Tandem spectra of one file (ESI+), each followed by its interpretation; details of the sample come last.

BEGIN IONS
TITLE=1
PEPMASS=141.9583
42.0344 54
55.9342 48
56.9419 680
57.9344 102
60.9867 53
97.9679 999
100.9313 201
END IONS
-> Reads as inorganic or metal-containing ion. Retention 1158 s.

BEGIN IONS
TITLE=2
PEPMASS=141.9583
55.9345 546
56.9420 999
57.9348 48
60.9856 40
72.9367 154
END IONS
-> Reads as inorganic or metal-containing ion. Retention 1158 s.

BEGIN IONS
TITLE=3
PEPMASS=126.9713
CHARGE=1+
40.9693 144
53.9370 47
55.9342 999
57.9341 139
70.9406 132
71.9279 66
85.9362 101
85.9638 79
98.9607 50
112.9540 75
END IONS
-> Reads as inorganic or metal-containing ion. Retention 1159 s.

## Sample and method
Organism: Aspergillus section Flavi
Mass spectrometer: Agilent Quadrupole Time-of-Flight LC/MS
Extract: isopropanol:ethyl acetate (1:3) with 1% formic acid
Medium: Czapek yeast agar (CYA)
Material: agar culture plugs
Time: 7 days
Title: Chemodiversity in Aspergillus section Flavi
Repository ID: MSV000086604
